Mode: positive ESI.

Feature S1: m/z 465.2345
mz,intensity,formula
110.0714,24,
120.0810,22,
129.1025,33,
130.0502,48,C5H8NO3+
132.1021,810,C6H14NO2+
133.1054,33,
136.0758,29,
148.0606,21,
150.0585,29,
156.0771,24,
166.0864,22,
171.0766,37,
173.1287,146,C8H17N2O2+
188.0708,309,C11H10NO2+
189.0742,30,
198.1128,78,C10H16NO3+
201.1237,33,
205.0975,125,C11H13N2O2+
215.1395,21,
219.0799,50,C16H11O+
243.1341,38,
244.1184,169,C11H18NO5+
261.1450,999,C11H21N2O5+
262.1487,89,
265.0857,167,
352.0635,29,
What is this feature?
Ion formula probably C22H33N4O7+. (p = 0.80). Elutes at 59 s.

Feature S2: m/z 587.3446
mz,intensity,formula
129.1023,143,
132.1021,60,C6H14NO2+
136.0758,127,C8H10NO+
148.0607,62,C5H10NO4+
154.0865,61,C8H12NO2+
165.1026,55,C9H13N2O+
166.0864,58,C9H12NO2+
169.0970,55,C8H13N2O2+
183.1130,88,C9H15N2O2+
187.1079,717,C8H15N2O3+
197.1287,79,C10H17N2O2+
199.1079,63,C9H15N2O3+
201.1236,999,C9H17N2O3+
202.1272,63,
227.1030,165,C10H15N2O4+
229.1187,80,C10H17N2O4+
229.1552,120,C11H21N2O3+
263.0878,199,C9H15N2O7+
264.0912,58,
283.1292,123,C13H19N2O5+
311.1242,54,C14H19N2O6+
356.1457,156,C15H22N3O7+
387.2244,476,C17H31N4O6+
388.2280,74,
401.2400,356,C18H33N4O6+
402.2428,51,
455.2136,53,
587.3411,74,precursor
Annotation?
Ion formula probably C31H47N4O7+. (p = 0.56). Elutes at 145 s.

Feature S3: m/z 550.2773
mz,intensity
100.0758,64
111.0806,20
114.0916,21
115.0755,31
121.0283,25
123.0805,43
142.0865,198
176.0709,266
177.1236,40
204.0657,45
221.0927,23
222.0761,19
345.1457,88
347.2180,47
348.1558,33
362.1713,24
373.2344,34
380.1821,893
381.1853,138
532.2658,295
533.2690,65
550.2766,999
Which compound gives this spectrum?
Mass differences fit H2O to 532.2658. Small ions: 142.0865 C7H12NO2+, 100.0758 C5H10NO+. Ranked ion formulas (unconfirmed): C27H40N3O9+ (89% of fragment height); C28H44N3O4S2+ (96% of fragment height). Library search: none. Elutes at 348 s.

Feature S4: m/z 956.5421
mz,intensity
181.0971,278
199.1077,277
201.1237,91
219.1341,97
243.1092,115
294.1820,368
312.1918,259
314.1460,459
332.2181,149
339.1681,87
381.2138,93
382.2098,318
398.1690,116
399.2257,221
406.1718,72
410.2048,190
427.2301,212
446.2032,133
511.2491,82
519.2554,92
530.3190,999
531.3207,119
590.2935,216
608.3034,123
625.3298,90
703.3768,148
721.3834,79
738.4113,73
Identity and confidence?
No confident formula. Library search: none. Elutes at 194 s.

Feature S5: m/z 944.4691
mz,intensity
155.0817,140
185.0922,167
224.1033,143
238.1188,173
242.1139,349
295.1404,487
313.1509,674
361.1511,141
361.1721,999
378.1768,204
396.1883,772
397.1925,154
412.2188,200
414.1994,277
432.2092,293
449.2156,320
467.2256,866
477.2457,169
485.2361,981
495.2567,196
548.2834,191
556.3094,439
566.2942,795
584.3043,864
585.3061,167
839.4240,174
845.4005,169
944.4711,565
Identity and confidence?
Small ions: 155.0817 C7H11N2O2+. No confident formula. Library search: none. Elutes at 86 s.

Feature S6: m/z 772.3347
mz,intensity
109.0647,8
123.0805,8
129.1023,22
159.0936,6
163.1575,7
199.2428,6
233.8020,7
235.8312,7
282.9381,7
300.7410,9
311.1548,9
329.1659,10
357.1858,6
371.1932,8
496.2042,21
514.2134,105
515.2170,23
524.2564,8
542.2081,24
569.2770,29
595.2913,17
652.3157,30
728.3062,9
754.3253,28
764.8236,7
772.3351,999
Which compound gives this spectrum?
Mass differences fit H2O to 754.3253. Small ions: 123.0805 C8H11O+, 109.0647 C7H9O+. No confident formula. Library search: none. Elutes at 308 s.

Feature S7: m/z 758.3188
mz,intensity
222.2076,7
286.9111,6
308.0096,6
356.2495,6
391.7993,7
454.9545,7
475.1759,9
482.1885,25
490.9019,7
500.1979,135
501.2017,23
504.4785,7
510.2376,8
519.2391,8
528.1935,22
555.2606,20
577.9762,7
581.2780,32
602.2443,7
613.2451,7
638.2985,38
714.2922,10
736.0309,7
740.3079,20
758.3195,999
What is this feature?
Mass differences fit H2O to 740.3079. No confident formula. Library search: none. Elutes at 288 s.

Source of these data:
Organism: Mycobacterium sp. YR708
Instrument: Q Exactive
Method: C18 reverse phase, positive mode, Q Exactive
Strain: Mycobacterium sp. YR708
Extract: methanol-water (1:1)
Material: culture supernatant
Medium: R2A
Title: Populus trees 153 microbial isolates
